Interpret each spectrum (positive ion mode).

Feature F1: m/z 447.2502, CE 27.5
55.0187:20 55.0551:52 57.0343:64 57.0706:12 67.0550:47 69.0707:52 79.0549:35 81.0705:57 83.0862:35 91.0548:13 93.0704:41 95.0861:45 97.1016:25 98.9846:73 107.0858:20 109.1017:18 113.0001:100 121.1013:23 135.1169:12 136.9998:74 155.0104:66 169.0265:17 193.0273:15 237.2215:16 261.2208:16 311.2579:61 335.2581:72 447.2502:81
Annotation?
A weak lead: LPG 16:1, C22H43O9P, [M+H-2H2O]+.
Peak assignments: m/z 55.0187 C3H3O+; m/z 55.0551 C4H7+; m/z 57.0343 C3H5O+; m/z 57.0706 C4H9+; m/z 67.0550 C5H7+; m/z 69.0707 C5H9+; m/z 79.0549 C6H7+; m/z 81.0705 C6H9+; m/z 83.0862 C6H11+; m/z 91.0548 C7H7+; m/z 93.0704 C7H9+; m/z 95.0861 C7H11+; m/z 97.1016 C7H13+; m/z 98.9846 H4O4P+; m/z 107.0858 C8H11+; m/z 109.1017 C8H13+; m/z 113.0001 CH6O4P+; m/z 121.1013 C9H13+; m/z 135.1169 C10H15+; m/z 136.9998 C3H6O4P+; m/z 155.0104 C3H8O5P+; m/z 169.0265 C4H10O5P+; m/z 237.2215 C16H29O+; m/z 261.2208 C18H29O+; m/z 311.2579 C19H35O3+; m/z 335.2581 C21H35O3+; m/z 447.2502 C22H40O7P+ precursor

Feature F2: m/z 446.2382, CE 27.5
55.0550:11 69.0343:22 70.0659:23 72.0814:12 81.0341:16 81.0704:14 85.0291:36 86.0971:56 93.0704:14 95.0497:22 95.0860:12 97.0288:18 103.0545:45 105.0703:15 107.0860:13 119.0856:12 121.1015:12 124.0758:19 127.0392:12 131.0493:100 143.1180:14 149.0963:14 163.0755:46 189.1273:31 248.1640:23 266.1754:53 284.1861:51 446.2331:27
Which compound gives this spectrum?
Ion formula probably C21H36NO9+.
Peak assignments: m/z 55.0550 C4H7+; m/z 69.0343 C4H5O+; m/z 70.0659 C4H8N+; m/z 72.0814 C4H10N+; m/z 81.0341 C5H5O+; m/z 81.0704 C6H9+; m/z 85.0291 C4H5O2+; m/z 86.0971 C5H12N+; m/z 93.0704 C7H9+; m/z 95.0497 C6H7O+; m/z 95.0860 C7H11+; m/z 97.0288 C5H5O2+; m/z 103.0545 C8H7+; m/z 105.0703 C8H9+; m/z 107.0860 C8H11+; m/z 119.0856 C9H11+; m/z 121.1015 C9H13+; m/z 124.0758 C7H10NO+; m/z 127.0392 C6H7O3+; m/z 131.0493 C9H7O+; m/z 149.0963 C10H13O+; m/z 163.0755 C10H11O2+; m/z 189.1273 C13H17O+; m/z 248.1640 C15H22NO2+; m/z 266.1754 C15H24NO3+; m/z 284.1861 C15H26NO4+

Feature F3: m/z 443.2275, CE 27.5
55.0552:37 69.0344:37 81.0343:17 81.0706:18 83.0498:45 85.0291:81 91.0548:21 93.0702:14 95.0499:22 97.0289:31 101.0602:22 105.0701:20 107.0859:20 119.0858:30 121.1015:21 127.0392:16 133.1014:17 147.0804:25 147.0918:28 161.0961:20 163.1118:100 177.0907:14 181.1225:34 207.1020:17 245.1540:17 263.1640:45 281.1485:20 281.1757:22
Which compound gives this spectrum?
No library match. No confident formula. Losses from the precursor: C6H10O5 to 281.1757, C6H12O6 to 263.1640. Low-mass fragments fit 163.1118 C11H15O+, 147.0918 C9H11N2+, 133.1014 C10H13+, 127.0392 C6H7O3+, 121.1015 C9H13+, 119.0858 C9H11+, 107.0859 C8H11+, 105.0701 C8H9+, 101.0602 C5H9O2+, 97.0289 C5H5O2+, 93.0702 C7H9+, 91.0548 C7H7+, 83.0498 C5H7O+. Commonly read as 91.0548 (benzyl or tropylium), though other structures fit.

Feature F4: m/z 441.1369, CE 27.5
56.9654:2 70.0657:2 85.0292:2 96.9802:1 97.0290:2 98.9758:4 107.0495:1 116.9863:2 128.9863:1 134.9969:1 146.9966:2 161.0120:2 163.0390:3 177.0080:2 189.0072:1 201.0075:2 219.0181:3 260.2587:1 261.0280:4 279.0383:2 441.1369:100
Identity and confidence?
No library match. No confident formula. Low-mass fragments fit 107.0495 C7H7O+, 97.0290 C5H5O2+, 70.0657 C4H8N+. Commonly read as 70.0657 (proline immonium), though other structures fit.

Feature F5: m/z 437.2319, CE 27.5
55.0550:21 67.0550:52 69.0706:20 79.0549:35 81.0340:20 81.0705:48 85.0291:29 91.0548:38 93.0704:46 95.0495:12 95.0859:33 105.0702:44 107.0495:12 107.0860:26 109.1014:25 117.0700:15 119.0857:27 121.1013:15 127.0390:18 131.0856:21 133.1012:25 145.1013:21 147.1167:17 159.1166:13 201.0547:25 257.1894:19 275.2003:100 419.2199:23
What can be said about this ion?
Ion formula probably C27H33O5+.
Peak assignments: m/z 55.0550 C4H7+; m/z 67.0550 C5H7+; m/z 69.0706 C5H9+; m/z 79.0549 C6H7+; m/z 81.0340 C5H5O+; m/z 81.0705 C6H9+; m/z 85.0291 C4H5O2+; m/z 91.0548 C7H7+; m/z 93.0704 C7H9+; m/z 95.0495 C6H7O+; m/z 95.0859 C7H11+; m/z 105.0702 C8H9+; m/z 107.0495 C7H7O+; m/z 107.0860 C8H11+; m/z 109.1014 C8H13+; m/z 117.0700 C9H9+; m/z 119.0857 C9H11+; m/z 121.1013 C9H13+; m/z 127.0390 C6H7O3+; m/z 131.0856 C10H11+; m/z 133.1012 C10H13+; m/z 145.1013 C11H13+; m/z 147.1167 C11H15+; m/z 159.1166 C12H15+; m/z 201.0547 C12H9O3+; m/z 257.1894 C18H25O+; m/z 275.2003 C18H27O2+

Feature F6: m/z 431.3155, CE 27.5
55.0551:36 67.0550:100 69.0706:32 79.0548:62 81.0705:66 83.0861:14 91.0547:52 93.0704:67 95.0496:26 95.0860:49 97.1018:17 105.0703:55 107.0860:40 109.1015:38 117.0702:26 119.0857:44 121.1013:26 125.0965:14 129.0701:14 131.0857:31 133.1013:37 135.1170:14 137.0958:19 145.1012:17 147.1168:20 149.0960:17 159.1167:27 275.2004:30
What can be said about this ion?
C27H43O4+; most likely C27H42O4 as [M+H]+. No structure assigned. Class: Steroids and steroid derivatives.
Peak assignments: m/z 55.0551 C4H7+; m/z 67.0550 C5H7+; m/z 69.0706 C5H9+; m/z 79.0548 C6H7+; m/z 81.0705 C6H9+; m/z 83.0861 C6H11+; m/z 91.0547 C7H7+; m/z 93.0704 C7H9+; m/z 95.0496 C6H7O+; m/z 95.0860 C7H11+; m/z 97.1018 C7H13+; m/z 105.0703 C8H9+; m/z 107.0860 C8H11+; m/z 109.1015 C8H13+; m/z 117.0702 C9H9+; m/z 119.0857 C9H11+; m/z 121.1013 C9H13+; m/z 125.0965 C8H13O+; m/z 129.0701 C10H9+; m/z 131.0857 C10H11+; m/z 133.1013 C10H13+; m/z 135.1170 C10H15+; m/z 137.0958 C9H13O+; m/z 145.1012 C11H13+; m/z 147.1168 C11H15+; m/z 149.0960 C10H13O+; m/z 159.1167 C12H15+; m/z 275.2004 C18H27O2+

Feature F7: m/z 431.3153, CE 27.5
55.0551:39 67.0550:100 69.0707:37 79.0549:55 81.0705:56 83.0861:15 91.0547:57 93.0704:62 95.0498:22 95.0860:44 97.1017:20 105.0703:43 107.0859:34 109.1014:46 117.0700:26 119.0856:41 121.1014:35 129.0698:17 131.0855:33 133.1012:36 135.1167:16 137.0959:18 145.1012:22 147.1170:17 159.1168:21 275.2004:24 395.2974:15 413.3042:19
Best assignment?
C27H43O4+; most likely C27H42O4 as [M+H]+. No structure assigned. Class: Steroids and steroid derivatives.
Peak assignments: m/z 55.0551 C4H7+; m/z 67.0550 C5H7+; m/z 69.0707 C5H9+; m/z 79.0549 C6H7+; m/z 81.0705 C6H9+; m/z 83.0861 C6H11+; m/z 91.0547 C7H7+; m/z 93.0704 C7H9+; m/z 95.0498 C6H7O+; m/z 95.0860 C7H11+; m/z 97.1017 C7H13+; m/z 105.0703 C8H9+; m/z 107.0859 C8H11+; m/z 109.1014 C8H13+; m/z 117.0700 C9H9+; m/z 119.0856 C9H11+; m/z 121.1014 C9H13+; m/z 129.0698 C10H9+; m/z 131.0855 C10H11+; m/z 133.1012 C10H13+; m/z 135.1167 C10H15+; m/z 137.0959 C9H13O+; m/z 145.1012 C11H13+; m/z 147.1170 C11H15+; m/z 159.1168 C12H15+; m/z 275.2004 C18H27O2+

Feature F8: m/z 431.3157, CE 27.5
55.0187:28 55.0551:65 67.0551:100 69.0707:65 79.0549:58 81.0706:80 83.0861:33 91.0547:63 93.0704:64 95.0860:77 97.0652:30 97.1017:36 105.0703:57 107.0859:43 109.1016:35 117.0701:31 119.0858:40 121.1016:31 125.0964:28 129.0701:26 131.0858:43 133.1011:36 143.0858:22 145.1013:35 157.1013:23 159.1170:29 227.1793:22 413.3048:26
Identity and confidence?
C27H43O4+; most likely C27H42O4 as [M+H]+. No structure assigned. Class: Steroids and steroid derivatives.
Peak assignments: m/z 55.0187 C3H3O+; m/z 55.0551 C4H7+; m/z 67.0551 C5H7+; m/z 69.0707 C5H9+; m/z 79.0549 C6H7+; m/z 81.0706 C6H9+; m/z 83.0861 C6H11+; m/z 91.0547 C7H7+; m/z 93.0704 C7H9+; m/z 95.0860 C7H11+; m/z 97.0652 C6H9O+; m/z 97.1017 C7H13+; m/z 105.0703 C8H9+; m/z 107.0859 C8H11+; m/z 109.1016 C8H13+; m/z 117.0701 C9H9+; m/z 119.0858 C9H11+; m/z 121.1016 C9H13+; m/z 125.0964 C8H13O+; m/z 129.0701 C10H9+; m/z 131.0858 C10H11+; m/z 133.1011 C10H13+; m/z 143.0858 C11H11+; m/z 145.1013 C11H13+; m/z 157.1013 C12H13+; m/z 159.1170 C12H15+; m/z 227.1793 C17H23+; m/z 413.3048 C27H41O3+ loss of H2O

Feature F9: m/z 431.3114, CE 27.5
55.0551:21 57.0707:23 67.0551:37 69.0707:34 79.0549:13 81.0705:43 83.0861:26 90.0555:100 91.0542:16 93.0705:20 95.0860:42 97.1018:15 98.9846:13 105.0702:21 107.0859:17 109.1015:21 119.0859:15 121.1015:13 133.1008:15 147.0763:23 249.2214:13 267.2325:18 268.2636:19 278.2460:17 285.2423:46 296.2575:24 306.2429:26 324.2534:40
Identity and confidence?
Ion formula probably C22H43N2O6+. This spectrum alone may not be enough to confirm it.
Chance of each structure for C22H42N2O6 [M+H]+: N-3-hydroxy-13-methyl-hexadecanoyl glycyl-serine, CC(C)CCCCCCCCCCCC(O)CC(=O)NCC(=O)NC(CO)C(=O)O (18%); something else (82%)
Peak assignments: m/z 55.0551 C4H7+; m/z 57.0707 C4H9+; m/z 67.0551 C5H7+; m/z 69.0707 C5H9+; m/z 79.0549 C6H7+; m/z 81.0705 C6H9+; m/z 83.0861 C6H11+; m/z 90.0555 C3H8NO2+; m/z 91.0542 C7H7+; m/z 93.0705 C7H9+; m/z 95.0860 C7H11+; m/z 97.1018 C7H13+; m/z 105.0702 C8H9+; m/z 107.0859 C8H11+; m/z 109.1015 C8H13+; m/z 119.0859 C9H11+; m/z 121.1015 C9H13+; m/z 133.1008 C10H13+; m/z 147.0763 C5H11N2O3+; m/z 249.2214 C17H29O+; m/z 267.2325 C17H31O2+; m/z 268.2636 C17H34NO+; m/z 285.2423 C17H33O3+; m/z 306.2429 C19H32NO2+; m/z 324.2534 C19H34NO3+

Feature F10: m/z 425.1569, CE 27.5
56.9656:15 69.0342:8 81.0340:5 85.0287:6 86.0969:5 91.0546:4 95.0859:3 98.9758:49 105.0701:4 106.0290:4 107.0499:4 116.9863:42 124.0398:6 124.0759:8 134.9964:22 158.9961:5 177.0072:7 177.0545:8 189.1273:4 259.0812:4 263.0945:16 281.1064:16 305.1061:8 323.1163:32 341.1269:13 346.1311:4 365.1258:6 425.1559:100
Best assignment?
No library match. No confident formula. Low-mass fragments fit 124.0759 C7H10NO+, 124.0398 C6H6NO2+, 105.0701 C8H9+, 95.0859 C7H11+, 91.0546 C7H7+, 86.0969 C5H12N+, 85.0287 C4H5O2+, 81.0340 C5H5O+.

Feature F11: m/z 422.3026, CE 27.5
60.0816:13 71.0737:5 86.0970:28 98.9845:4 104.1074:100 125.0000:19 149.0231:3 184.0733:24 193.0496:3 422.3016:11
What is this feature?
Ion formula probably C21H45NO5P+.
Chance of each structure for C21H45NO5P [M]+: CCCCCCCCCCCCCCCC(=O)OP(=O)(O)OCC[N+](C)(C)C (10%); something else (90%)
Peak assignments: m/z 60.0816 C3H10N+; m/z 86.0970 C5H12N+; m/z 104.1074 C5H14NO+; m/z 125.0000 C2H6O4P+; m/z 184.0733 C5H15NO4P+; m/z 422.3016 C21H45NO5P+ precursor

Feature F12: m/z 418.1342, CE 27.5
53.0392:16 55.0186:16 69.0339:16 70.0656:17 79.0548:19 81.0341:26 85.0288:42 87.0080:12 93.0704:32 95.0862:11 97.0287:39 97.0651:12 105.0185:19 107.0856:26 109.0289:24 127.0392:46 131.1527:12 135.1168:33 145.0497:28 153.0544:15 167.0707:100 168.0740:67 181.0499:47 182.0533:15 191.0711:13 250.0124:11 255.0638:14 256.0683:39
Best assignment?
C17H24NO11+; most likely C17H20O11 as [M+NH4]+. No structure assigned.
Peak assignments: m/z 53.0392 C4H5+; m/z 55.0186 C3H3O+; m/z 69.0339 C4H5O+; m/z 79.0548 C6H7+; m/z 81.0341 C5H5O+; m/z 85.0288 C4H5O2+; m/z 87.0080 C3H3O3+; m/z 93.0704 C7H9+; m/z 95.0862 C7H11+; m/z 97.0287 C5H5O2+; m/z 97.0651 C6H9O+; m/z 105.0185 C3H5O4+; m/z 107.0856 C8H11+; m/z 109.0289 C6H5O2+; m/z 127.0392 C6H7O3+; m/z 135.1168 C10H15+; m/z 145.0497 C6H9O4+; m/z 153.0544 C8H9O3+; m/z 167.0707 C9H11O3+; m/z 181.0499 C9H9O4+; m/z 191.0711 C11H11O3+

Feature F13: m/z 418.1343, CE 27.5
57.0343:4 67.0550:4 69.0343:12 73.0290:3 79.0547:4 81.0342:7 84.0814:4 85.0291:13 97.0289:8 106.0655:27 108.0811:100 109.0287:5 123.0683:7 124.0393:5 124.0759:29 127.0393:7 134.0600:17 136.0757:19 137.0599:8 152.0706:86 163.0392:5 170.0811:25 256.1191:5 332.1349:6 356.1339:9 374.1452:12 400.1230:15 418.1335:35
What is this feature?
Likely Cc1ncc(COC2OC(COC(=O)CC(=O)O)C(O)C(O)C2O)c(CO)c1O or a close isomer (C17H23NO11, [M+H]+). Class: Pyridines and derivatives.
Chance of each structure for C17H23NO11 [M+H]+: Cc1ncc(COC2OC(COC(=O)CC(=O)O)C(O)C(O)C2O)c(CO)c1O (73%); something else (27%)
Peak assignments: m/z 57.0343 C3H5O+; m/z 67.0550 C5H7+; m/z 69.0343 C4H5O+; m/z 79.0547 C6H7+; m/z 81.0342 C5H5O+; m/z 84.0814 C5H10N+; m/z 85.0291 C4H5O2+; m/z 97.0289 C5H5O2+; m/z 106.0655 C7H8N+; m/z 108.0811 C7H10N+; m/z 109.0287 C6H5O2+; m/z 124.0393 C6H6NO2+; m/z 124.0759 C7H10NO+; m/z 127.0393 C6H7O3+; m/z 134.0600 C8H8NO+; m/z 136.0757 C8H10NO+; m/z 137.0599 C8H9O2+; m/z 152.0706 C8H10NO2+; m/z 163.0392 C9H7O3+; m/z 170.0811 C8H12NO3+; m/z 256.1191 C12H18NO5+; m/z 332.1349 C14H22NO8+ loss of C3H2O3; m/z 356.1339 C16H22NO8+ loss of CH2O3; m/z 374.1452 C16H24NO9+ loss of CO2; m/z 418.1335 C17H24NO11+ precursor

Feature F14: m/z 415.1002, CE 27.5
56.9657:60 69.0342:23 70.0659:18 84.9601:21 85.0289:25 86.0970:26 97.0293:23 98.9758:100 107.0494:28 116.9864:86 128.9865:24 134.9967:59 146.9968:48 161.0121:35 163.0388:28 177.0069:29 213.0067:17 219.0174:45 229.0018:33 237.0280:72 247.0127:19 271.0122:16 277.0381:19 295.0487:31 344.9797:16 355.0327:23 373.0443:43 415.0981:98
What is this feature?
Reads as calcium adduct ion (CaC12H25NO12+).

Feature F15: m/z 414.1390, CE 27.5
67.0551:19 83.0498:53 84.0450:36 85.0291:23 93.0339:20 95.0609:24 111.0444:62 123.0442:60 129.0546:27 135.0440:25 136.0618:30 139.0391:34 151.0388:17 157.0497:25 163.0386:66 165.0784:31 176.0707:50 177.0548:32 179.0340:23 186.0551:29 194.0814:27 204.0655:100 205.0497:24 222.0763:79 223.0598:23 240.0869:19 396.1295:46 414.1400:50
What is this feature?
C18H24NO10+; most likely C18H23NO10 as [M+H]+. No structure assigned. Class: Organooxygen compounds.
Peak assignments: m/z 67.0551 C5H7+; m/z 83.0498 C5H7O+; m/z 84.0450 C4H6NO+; m/z 85.0291 C4H5O2+; m/z 93.0339 C6H5O+; m/z 111.0444 C6H7O2+; m/z 123.0442 C7H7O2+; m/z 129.0546 C6H9O3+; m/z 135.0440 C8H7O2+; m/z 139.0391 C7H7O3+; m/z 151.0388 C8H7O3+; m/z 157.0497 C7H9O4+; m/z 163.0386 C9H7O3+; m/z 165.0784 C9H11NO2+•; m/z 176.0707 C10H10NO2+; m/z 177.0548 C10H9O3+; m/z 179.0340 C9H7O4+; m/z 186.0551 C11H8NO2+; m/z 194.0814 C10H12NO3+; m/z 204.0655 C11H10NO3+; m/z 205.0497 C11H9O4+; m/z 222.0763 C11H12NO4+; m/z 223.0598 C11H11O5+; m/z 240.0869 C11H14NO5+; m/z 396.1295 C18H22NO9+ loss of H2O; m/z 414.1400 C18H24NO10+ precursor

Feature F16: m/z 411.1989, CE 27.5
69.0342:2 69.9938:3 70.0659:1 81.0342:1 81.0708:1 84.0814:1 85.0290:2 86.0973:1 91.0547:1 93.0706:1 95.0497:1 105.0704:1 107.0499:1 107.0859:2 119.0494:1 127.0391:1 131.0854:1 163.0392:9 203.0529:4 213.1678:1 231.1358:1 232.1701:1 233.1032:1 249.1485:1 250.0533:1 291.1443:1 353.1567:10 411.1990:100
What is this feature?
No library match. No confident formula. Losses from the precursor: C6H12O6 to 231.1358. Low-mass fragments fit 131.0854 C10H11+, 127.0391 C6H7O3+, 107.0859 C8H11+, 105.0704 C8H9+, 95.0497 C6H7O+, 91.0547 C7H7+, 85.0290 C4H5O2+.

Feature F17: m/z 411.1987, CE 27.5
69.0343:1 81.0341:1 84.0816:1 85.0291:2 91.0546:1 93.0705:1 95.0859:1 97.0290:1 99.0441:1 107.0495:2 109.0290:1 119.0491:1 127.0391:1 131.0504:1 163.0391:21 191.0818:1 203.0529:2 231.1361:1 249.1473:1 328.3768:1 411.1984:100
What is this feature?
Ion formula probably C19H32NaO8+.
Peak assignments: m/z 69.0343 C4H5O+; m/z 81.0341 C5H5O+; m/z 85.0291 C4H5O2+; m/z 91.0546 C7H7+; m/z 97.0290 C5H5O2+; m/z 107.0495 C7H7O+; m/z 109.0290 C6H5O2+; m/z 119.0491 C8H7O+; m/z 127.0391 C6H7O3+; m/z 163.0391 C9H7O3+; m/z 203.0529 C6H12NaO6+; m/z 231.1361 C13H20NaO2+; m/z 249.1473 C13H22NaO3+; m/z 411.1984 C19H32NaO8+ precursor

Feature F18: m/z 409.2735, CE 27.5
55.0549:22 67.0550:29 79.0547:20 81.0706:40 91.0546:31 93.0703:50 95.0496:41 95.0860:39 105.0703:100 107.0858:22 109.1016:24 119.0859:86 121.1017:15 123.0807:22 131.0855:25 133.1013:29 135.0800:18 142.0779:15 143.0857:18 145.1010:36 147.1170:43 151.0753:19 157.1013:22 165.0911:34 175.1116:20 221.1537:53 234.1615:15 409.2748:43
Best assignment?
C27H37O3+; most likely C27H36O3 as [M+H]+. No structure assigned.
Chance of each structure for C27H36O3 [M+H]+: Apo-10'-violaxanthal, CC(C=CC=O)=CC=CC=C(C)C=CC=C(C)C=CC12OC1(C)CC(O)CC2(C)C (23%); CC(C=CC=O)=CC=CC=C(C)C=CC=C(C)C1C=C2C(C)(C)CC(O)CC2(C)O1 (in silico) (5%); CC(=O)CCCC(C)(C)C(=O)C=CC(C)=CC=CC(C)=CC=CC=C(C)C=CC=O (3%); something else (69%)
Peak assignments: m/z 55.0549 C4H7+; m/z 67.0550 C5H7+; m/z 79.0547 C6H7+; m/z 81.0706 C6H9+; m/z 91.0546 C7H7+; m/z 93.0703 C7H9+; m/z 95.0496 C6H7O+; m/z 95.0860 C7H11+; m/z 105.0703 C8H9+; m/z 107.0858 C8H11+; m/z 109.1016 C8H13+; m/z 119.0859 C9H11+; m/z 121.1017 C9H13+; m/z 123.0807 C8H11O+; m/z 131.0855 C10H11+; m/z 133.1013 C10H13+; m/z 135.0800 C9H11O+; m/z 142.0779 C11H10+•; m/z 143.0857 C11H11+; m/z 145.1010 C11H13+; m/z 147.1170 C11H15+; m/z 151.0753 C9H11O2+; m/z 157.1013 C12H13+; m/z 165.0911 C10H13O2+; m/z 175.1116 C12H15O+; m/z 221.1537 C14H21O2+; m/z 234.1615 C15H22O2+•; m/z 409.2748 C27H37O3+ precursor

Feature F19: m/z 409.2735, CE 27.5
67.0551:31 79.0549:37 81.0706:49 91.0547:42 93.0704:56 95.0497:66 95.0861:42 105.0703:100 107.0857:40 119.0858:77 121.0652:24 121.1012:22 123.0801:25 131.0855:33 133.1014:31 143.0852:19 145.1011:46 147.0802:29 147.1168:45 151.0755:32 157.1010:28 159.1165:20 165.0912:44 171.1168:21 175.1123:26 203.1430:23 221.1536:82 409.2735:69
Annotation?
C27H37O3+; most likely C27H36O3 as [M+H]+. No structure assigned. Class: Prenol lipids.
Chance of each structure for C27H36O3 [M+H]+: Apo-10'-violaxanthal, CC(C=CC=O)=CC=CC=C(C)C=CC=C(C)C=CC12OC1(C)CC(O)CC2(C)C (23%); CC(C=CC=O)=CC=CC=C(C)C=CC=C(C)C1C=C2C(C)(C)CC(O)CC2(C)O1 (in silico) (5%); CC(=O)CCCC(C)(C)C(=O)C=CC(C)=CC=CC(C)=CC=CC=C(C)C=CC=O (3%); something else (69%)
Peak assignments: m/z 67.0551 C5H7+; m/z 79.0549 C6H7+; m/z 81.0706 C6H9+; m/z 91.0547 C7H7+; m/z 93.0704 C7H9+; m/z 95.0497 C6H7O+; m/z 95.0861 C7H11+; m/z 105.0703 C8H9+; m/z 107.0857 C8H11+; m/z 119.0858 C9H11+; m/z 121.0652 C8H9O+; m/z 121.1012 C9H13+; m/z 123.0801 C8H11O+; m/z 131.0855 C10H11+; m/z 133.1014 C10H13+; m/z 143.0852 C11H11+; m/z 145.1011 C11H13+; m/z 147.0802 C10H11O+; m/z 147.1168 C11H15+; m/z 151.0755 C9H11O2+; m/z 157.1010 C12H13+; m/z 159.1165 C12H15+; m/z 165.0912 C10H13O2+; m/z 171.1168 C13H15+; m/z 175.1123 C12H15O+; m/z 203.1430 C14H19O+; m/z 221.1536 C14H21O2+; m/z 409.2735 C27H37O3+ precursor

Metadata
Study organism: Morus alba
Mass spectrometer: Q Exactive
Dataset: Reference metabolome of Morus alba, several tissues, redundant spectra removed
